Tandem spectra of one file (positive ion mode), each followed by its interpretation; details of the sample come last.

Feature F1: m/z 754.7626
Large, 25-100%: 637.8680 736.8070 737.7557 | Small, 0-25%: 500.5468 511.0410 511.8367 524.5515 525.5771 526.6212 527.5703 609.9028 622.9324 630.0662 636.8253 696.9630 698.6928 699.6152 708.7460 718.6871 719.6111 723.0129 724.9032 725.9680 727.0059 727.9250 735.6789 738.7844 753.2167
Tentative composition C48H100NO4+. This scan alone may not settle the call. RT 1763 s.

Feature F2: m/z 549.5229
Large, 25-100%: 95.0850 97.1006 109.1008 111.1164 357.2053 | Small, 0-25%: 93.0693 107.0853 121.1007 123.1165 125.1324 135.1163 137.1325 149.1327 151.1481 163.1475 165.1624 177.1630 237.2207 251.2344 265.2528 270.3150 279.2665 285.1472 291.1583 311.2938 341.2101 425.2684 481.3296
Fragment formulas: 111.1164 C8H15+, 97.1006 C7H13+. Tentative composition C36H69O3+. RT 1763 s.

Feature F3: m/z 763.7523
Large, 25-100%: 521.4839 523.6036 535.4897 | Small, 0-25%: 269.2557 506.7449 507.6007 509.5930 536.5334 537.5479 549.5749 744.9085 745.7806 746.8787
Tentative composition C50H99O4+. This scan alone may not settle the call. RT 1764 s.

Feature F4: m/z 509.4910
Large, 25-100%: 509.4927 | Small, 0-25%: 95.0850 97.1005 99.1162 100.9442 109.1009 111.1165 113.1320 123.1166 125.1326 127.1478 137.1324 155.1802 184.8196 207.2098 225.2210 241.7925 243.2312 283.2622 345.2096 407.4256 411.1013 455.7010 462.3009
Tentative composition C33H65O3+. Possibly formed in the source. RT 1765 s.

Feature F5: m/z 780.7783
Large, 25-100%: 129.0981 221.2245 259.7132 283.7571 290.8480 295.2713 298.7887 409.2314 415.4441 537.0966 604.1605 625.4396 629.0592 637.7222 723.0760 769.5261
Tentative composition C50H102NO4+. This scan alone may not settle the call. RT 1766 s.

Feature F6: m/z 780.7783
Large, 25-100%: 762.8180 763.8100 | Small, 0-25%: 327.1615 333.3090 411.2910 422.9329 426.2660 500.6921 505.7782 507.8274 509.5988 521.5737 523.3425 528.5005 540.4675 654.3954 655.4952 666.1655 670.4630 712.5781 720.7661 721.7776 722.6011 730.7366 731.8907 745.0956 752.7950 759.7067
Tentative composition C50H102NO4+. This scan alone may not settle the call. RT 1767 s.

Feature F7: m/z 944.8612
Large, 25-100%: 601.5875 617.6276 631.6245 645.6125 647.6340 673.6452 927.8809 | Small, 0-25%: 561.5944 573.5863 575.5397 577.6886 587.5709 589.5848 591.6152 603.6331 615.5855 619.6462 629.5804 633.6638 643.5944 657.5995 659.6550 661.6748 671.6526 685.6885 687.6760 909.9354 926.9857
Fragment formulas: 673.6452 C45H85O3+, 671.6526 C42H87O5+, 657.5995 C40H81O6+, 647.6340 C43H83O3+, 575.5397 C38H71O3+, 561.5944 C39H77O+. Tentative composition C60H114NO6+. RT 1767 s.

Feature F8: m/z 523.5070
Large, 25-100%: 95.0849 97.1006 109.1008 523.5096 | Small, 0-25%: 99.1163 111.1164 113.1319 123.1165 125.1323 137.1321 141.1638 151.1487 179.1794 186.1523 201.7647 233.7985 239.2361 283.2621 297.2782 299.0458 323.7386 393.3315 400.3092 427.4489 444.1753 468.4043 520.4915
Fragments with one fitting formula: 123.1165 C9H15+, 111.1164 C8H15+, 109.1008 C8H13+, 97.1006 C7H13+, 95.0849 C7H11+. Ranked ion formulas (unconfirmed): C34H67O3+ 0.87. Top candidate: [M+H]+ of C34H66O3. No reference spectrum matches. RT 1768 s.

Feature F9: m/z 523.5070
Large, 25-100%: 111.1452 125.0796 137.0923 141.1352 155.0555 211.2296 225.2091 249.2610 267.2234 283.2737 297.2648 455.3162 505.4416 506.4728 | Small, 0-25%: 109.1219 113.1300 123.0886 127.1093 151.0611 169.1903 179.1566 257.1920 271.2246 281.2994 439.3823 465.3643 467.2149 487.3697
Tentative composition C34H67O3+. This scan alone may not settle the call. RT 1768 s.

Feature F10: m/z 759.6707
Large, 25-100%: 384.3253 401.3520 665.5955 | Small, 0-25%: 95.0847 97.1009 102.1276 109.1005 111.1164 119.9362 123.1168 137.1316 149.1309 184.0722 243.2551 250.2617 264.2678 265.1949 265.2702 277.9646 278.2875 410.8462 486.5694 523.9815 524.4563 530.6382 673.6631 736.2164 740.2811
Fragments with one fitting formula: 123.1168 C9H15+, 111.1164 C8H15+, 109.1005 C8H13+, 97.1009 C7H13+, 95.0847 C7H11+. Ranked ion formulas (unconfirmed): C44H92N2O5P+ 0.16. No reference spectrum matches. RT 1768 s.

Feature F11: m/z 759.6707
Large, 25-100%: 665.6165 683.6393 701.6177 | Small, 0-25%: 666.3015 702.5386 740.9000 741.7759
Ranked ion formulas (unconfirmed): C44H92N2O5P+ 0.08. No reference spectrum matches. RT 1769 s.

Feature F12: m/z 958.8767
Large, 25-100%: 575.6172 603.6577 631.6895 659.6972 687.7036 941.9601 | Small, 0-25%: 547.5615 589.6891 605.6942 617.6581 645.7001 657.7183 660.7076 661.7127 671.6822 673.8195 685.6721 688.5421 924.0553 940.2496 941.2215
Ion formula C61H116NO6+; adduct and structure open. This scan alone may not settle the call. RT 1769 s.

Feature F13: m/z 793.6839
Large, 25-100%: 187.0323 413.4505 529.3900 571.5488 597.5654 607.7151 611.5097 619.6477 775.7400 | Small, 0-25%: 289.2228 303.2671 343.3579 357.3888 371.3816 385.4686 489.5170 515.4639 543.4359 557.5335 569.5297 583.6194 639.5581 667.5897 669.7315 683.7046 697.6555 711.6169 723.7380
Ion formula C56H89O2+; adduct and structure open. This scan alone may not settle the call. Some main peaks are unassigned, so the spectrum may be mixed. RT 1770 s.

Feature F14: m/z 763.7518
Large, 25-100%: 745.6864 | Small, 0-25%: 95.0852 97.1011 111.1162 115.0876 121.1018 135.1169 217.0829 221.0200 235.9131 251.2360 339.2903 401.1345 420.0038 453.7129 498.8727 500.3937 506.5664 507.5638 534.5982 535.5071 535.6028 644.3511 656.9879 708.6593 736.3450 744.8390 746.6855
Tentative composition C50H99O4+. This scan alone may not settle the call. RT 1770 s.

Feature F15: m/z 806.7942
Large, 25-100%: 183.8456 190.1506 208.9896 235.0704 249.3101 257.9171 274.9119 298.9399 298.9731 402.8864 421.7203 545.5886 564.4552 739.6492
Tentative composition C52H104NO4+. This scan alone may not settle the call. RT 1771 s.

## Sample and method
Source given for the study: soil microbial community
MS platform: LTQ Orbitrap Velos Pro
Study design: Arid grassland soil was dried at 45 C for 7 days to simulate summer drought, then wet to 19% water content. The soil lipidome was profiled over the first 180 min after wet-up, compared with the dry soil at 0 min.
Treatment: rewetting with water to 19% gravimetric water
Time: 180 min after wet-up
Method: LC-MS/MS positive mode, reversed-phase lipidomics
Material: arid grassland soil
Study: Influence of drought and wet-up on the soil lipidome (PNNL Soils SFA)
